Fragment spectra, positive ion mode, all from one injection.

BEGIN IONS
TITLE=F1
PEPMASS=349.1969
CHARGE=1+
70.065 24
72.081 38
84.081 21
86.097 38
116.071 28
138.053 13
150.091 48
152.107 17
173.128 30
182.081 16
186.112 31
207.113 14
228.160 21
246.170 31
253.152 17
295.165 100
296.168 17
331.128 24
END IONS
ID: C15H29N2O7+; most likely C15H28N2O7 as [M+H]+. No structure assigned. Class: Carboxylic acids and derivatives. It comes off at 108 s.
Peak assignments: 295.165 C15H23N2O4+ loss of 3 H2O; 246.170 C12H24NO4+ loss of C3H5NO3; 228.160 C12H22NO3+ loss of C3H7NO4; 186.112 C9H16NO3+ loss of C6H13NO4; 182.081 C9H12NO3+ loss of C6H17NO4; 173.128 C8H17N2O2+ loss of C7H12O5; 152.107 C9H14NO+ loss of C6H15NO6; 150.091 C9H12NO+ loss of C6H17NO6; 116.071 C5H10NO2+; 86.097 C5H12N+; 84.081 C5H10N+; 72.081 C4H10N+; 70.065 C4H8N+

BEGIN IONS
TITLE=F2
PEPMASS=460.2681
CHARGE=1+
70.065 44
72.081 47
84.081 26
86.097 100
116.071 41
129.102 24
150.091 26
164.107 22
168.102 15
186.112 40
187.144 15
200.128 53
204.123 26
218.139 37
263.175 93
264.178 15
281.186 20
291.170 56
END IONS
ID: Tentative composition C26H38NO6+. The call may need more than this one scan. It comes off at 108 s.
Peak assignments: 218.139 C10H20NO4+; 204.123 C9H18NO4+; 200.128 C10H18NO3+; 186.112 C9H16NO3+; 168.102 C9H14NO2+; 164.107 C10H14NO+; 150.091 C9H12NO+

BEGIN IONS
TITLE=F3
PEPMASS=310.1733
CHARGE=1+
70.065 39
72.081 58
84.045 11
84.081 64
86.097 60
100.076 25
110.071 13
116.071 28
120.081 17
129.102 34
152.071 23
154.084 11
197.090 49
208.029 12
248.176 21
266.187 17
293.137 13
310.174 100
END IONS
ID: C13H25N3NaO4+; most likely C13H25N3O4 as [M+Na]+. No structure assigned. It comes off at 108 s.
Peak assignments: 310.174 C13H25N3NaO4+ precursor; 197.090 C7H14N2NaO3+ loss of C6H11NO; 154.084 C6H13NNaO2+ loss of C7H12N2O2; 152.071 C8H10NO2+ loss of C5H15N2NaO2; 129.102 C6H13N2O+ loss of C7H12NNaO3; 120.081 C8H10N+ loss of C5H15N2NaO4; 116.071 C5H10NO2+ loss of C8H15N2NaO2; 110.071 C5H8N3+; 100.076 C5H10NO+; 86.097 C5H12N+; 84.081 C5H10N+; 84.045 C4H6NO+; 72.081 C4H10N+; 70.065 C4H8N+

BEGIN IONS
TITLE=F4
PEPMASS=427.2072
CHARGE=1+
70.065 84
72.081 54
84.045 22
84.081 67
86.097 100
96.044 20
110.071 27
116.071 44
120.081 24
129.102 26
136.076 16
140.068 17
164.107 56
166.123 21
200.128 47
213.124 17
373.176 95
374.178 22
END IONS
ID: Formula candidates: C20H31N2O8+ (92% of fragment height). Neutral losses: 3 H2O to 373.176. Small ions: 164.107 C10H14NO+, 136.076 C8H10NO+, 120.081 C8H10N+, 116.071 C5H10NO2+, 86.097 C5H12N+, 84.081 C5H10N+, 84.045 C4H6NO+, 72.081 C4H10N+, 70.065 C4H8N+. It comes off at 109 s.

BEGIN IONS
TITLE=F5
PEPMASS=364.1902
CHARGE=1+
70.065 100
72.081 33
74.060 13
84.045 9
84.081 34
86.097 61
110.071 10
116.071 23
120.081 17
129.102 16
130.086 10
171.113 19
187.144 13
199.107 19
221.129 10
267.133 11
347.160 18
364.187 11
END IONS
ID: Formula candidates: C15H30N3O5S+ (95% of fragment height). Top candidate: [M+H]+ of C15H29N3O5S. Assuming C15H30N3O5S+: assigned ions: 267.133 C13H19N2O4+, 221.129 C12H17N2O2+, 199.107 C9H15N2O3+, 187.144 C9H19N2O2+, 171.113 C8H15N2O2+, 130.086 C6H12NO2+, 129.102 C6H13N2O+, 120.081 C8H10N+, 116.071 C5H10NO2+, 110.071 C5H8N3+, 86.097 C5H12N+, 84.081 C5H10N+, 84.045 C4H6NO+, 74.060 C3H8NO+, 72.081 C4H10N+, 70.065 C4H8N+. It comes off at 109 s.

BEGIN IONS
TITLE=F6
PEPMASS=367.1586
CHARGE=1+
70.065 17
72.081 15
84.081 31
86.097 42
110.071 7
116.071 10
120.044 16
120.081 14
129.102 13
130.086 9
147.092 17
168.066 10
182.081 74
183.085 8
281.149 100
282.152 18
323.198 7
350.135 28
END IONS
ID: Tentative composition C16H23N4O6+. This scan alone may not settle the call. It comes off at 110 s.
Peak assignments: 350.135 C16H20N3O6+ loss of NH3; 281.149 C14H21N2O4+ loss of C2H2N2O2; 182.081 C9H12NO3+ loss of C7H11N3O3; 168.066 C8H10NO3+ loss of C8H13N3O3; 147.092 C9H11N2+; 130.086 C6H12NO2+; 129.102 C6H13N2O+; 120.081 C8H10N+; 120.044 C7H6NO+; 116.071 C5H10NO2+; 110.071 C5H8N3+; 86.097 C5H12N+; 84.081 C5H10N+; 72.081 C4H10N+; 70.065 C4H8N+

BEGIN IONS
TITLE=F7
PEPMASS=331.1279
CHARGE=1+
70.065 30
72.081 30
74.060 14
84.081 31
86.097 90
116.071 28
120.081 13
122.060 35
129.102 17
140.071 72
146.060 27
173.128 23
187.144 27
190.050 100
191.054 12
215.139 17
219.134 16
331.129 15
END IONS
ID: Small ions: 120.081 C8H10N+, 116.071 C5H10NO2+, 86.097 C5H12N+, 84.081 C5H10N+, 74.060 C3H8NO+, 72.081 C4H10N+, 70.065 C4H8N+. It comes off at 110 s.

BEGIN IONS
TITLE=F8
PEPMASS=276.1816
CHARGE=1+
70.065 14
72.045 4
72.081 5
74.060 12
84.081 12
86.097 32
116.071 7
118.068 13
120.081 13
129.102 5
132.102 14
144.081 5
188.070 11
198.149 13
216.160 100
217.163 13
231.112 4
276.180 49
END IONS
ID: C13H26NO5+; most likely C13H25NO5 as [M+H]+. No structure assigned. It comes off at 110 s.
Peak assignments: 276.180 C13H26NO5+ precursor; 216.160 C11H22NO3+ loss of C2H4O2; 198.149 C11H20NO2+ loss of C2H6O3; 144.081 C10H10N+ loss of C3H16O5; 132.102 C6H14NO2+ loss of C7H12O3; 120.081 C8H10N+ loss of C5H16O5; 116.071 C5H10NO2+ loss of C8H16O3; 86.097 C5H12N+ loss of C8H14O5; 84.081 C5H10N+ loss of C8H16O5; 74.060 C3H8NO+; 72.081 C4H10N+; 72.045 C3H6NO+; 70.065 C4H8N+

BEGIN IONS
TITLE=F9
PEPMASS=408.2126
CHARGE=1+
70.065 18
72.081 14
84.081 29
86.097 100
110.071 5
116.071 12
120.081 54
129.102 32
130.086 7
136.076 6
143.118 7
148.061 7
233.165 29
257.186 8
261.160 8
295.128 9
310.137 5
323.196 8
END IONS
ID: [M+H]+ of C20H29N3O6; a weak lead is Leu-Phe-Glu, CC(C)CC(N)C(=O)NC(Cc1ccccc1)C(=O)NC(CCC(=O)O)C(=O)O or something close to it. Class: Polypeptides. It comes off at 110 s.
Peak assignments: 323.196 C17H27N2O4+ loss of C3H3NO2; 295.128 C14H19N2O5+ loss of C6H11NO; 261.160 C15H21N2O2+ loss of C5H9NO4; 257.186 C13H25N2O3+ loss of C7H5NO3; 233.165 C14H21N2O+ loss of C6H9NO5; 148.061 C5H10NO4+; 143.118 C7H15N2O+; 136.076 C8H10NO+; 130.086 C6H12NO2+; 129.102 C6H13N2O+; 120.081 C8H10N+; 116.071 C5H10NO2+; 110.071 C5H8N3+; 86.097 C5H12N+; 84.081 C5H10N+; 72.081 C4H10N+; 70.065 C4H8N+
Chance of each structure for C20H29N3O6 [M+H]+: Ile-Phe-Glu, CCC(C)C(N)C(=O)NC(Cc1ccccc1)C(=O)NC(CCC(=O)O)C(=O)O, p=0.17; Leu-Phe-Glu, CC(C)CC(N)C(=O)NC(Cc1ccccc1)C(=O)NC(CCC(=O)O)C(=O)O, p=0.12; none of these, p=0.71

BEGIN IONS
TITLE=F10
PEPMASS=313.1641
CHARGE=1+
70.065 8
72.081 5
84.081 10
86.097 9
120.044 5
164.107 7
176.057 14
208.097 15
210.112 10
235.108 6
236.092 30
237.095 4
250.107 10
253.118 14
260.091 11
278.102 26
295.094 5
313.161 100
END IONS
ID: Small ions: 86.097 C5H12N+, 84.081 C5H10N+, 72.081 C4H10N+, 70.065 C4H8N+. It comes off at 111 s.

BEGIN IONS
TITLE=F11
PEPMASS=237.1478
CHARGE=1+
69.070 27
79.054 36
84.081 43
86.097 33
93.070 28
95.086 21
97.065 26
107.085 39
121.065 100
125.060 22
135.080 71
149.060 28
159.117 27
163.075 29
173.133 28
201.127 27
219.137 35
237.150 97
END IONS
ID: Neutral losses: H2O to 219.137, 2 H2O to 201.127, CH2O2 + H2O to 173.133. Small ions: 173.133 C13H17+, 159.117 C12H15+, 125.060 C7H9O2+, 107.085 C8H11+, 95.086 C7H11+, 93.070 C7H9+, 86.097 C5H12N+, 84.081 C5H10N+, 79.054 C6H7+, 69.070 C5H9+. It comes off at 111 s.

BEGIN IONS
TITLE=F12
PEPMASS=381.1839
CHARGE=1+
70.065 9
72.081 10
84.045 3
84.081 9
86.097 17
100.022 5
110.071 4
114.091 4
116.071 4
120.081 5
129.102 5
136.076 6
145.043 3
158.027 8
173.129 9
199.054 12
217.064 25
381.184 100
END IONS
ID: Formula candidates: C19H29N2O4S+ (96% of fragment height). Small ions: 120.081 C8H10N+, 116.071 C5H10NO2+, 86.097 C5H12N+, 84.081 C5H10N+, 84.045 C4H6NO+, 72.081 C4H10N+, 70.065 C4H8N+. It comes off at 111 s.

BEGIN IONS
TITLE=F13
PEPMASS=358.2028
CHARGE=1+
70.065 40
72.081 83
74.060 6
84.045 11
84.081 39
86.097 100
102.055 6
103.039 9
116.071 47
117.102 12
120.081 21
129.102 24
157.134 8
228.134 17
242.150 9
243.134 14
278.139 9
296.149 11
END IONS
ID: Small ions: 157.134 C8H17N2O+, 120.081 C8H10N+, 117.102 C5H13N2O+, 116.071 C5H10NO2+, 103.039 C4H7O3+, 102.055 C4H8NO2+, 86.097 C5H12N+, 84.081 C5H10N+, 84.045 C4H6NO+, 74.060 C3H8NO+, 72.081 C4H10N+, 70.065 C4H8N+. It comes off at 112 s.

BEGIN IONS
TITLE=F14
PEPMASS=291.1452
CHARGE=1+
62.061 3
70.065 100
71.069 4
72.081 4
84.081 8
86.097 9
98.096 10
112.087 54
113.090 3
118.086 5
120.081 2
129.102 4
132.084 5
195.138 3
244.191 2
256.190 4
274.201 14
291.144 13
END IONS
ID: Tentative composition C14H19N4O3+. The call may need more than this one scan. It comes off at 113 s.
Peak assignments: 291.144 C14H19N4O3+ precursor; 129.102 C6H13N2O+ loss of C8H6N2O2; 118.086 C5H12NO2+ loss of C9H7N3O; 112.087 C5H10N3+ loss of C9H9NO3; 98.096 C6H12N+ loss of C8H7N3O3; 86.097 C5H12N+; 84.081 C5H10N+; 72.081 C4H10N+; 70.065 C4H8N+
Chance of each structure for C14H18N4O3 [M+H]+: N=C(N)NCC(O)CC(=O)NC(=O)C=Cc1ccccc1 (in silico), p=0.11; none of these, p=0.89

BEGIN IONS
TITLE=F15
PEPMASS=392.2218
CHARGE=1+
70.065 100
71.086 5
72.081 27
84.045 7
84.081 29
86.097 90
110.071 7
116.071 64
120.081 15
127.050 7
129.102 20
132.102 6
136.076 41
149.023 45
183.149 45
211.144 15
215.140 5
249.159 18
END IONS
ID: Small ions: 132.102 C6H14NO2+, 120.081 C8H10N+, 116.071 C5H10NO2+, 86.097 C5H12N+, 84.081 C5H10N+, 84.045 C4H6NO+, 72.081 C4H10N+, 71.086 C5H11+, 70.065 C4H8N+. It comes off at 113 s.

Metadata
Organism: Mus musculus
MS platform: Q Exactive
Study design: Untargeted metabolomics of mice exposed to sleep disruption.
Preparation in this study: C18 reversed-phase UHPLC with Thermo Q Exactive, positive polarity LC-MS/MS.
Sample: treatment: sleep disruption (group not specified); method: C18 reversed-phase UHPLC, positive mode, Q Exactive; strain: C57BL/6N
Study: ONR MouseStudy
Tags: Sleep disruption
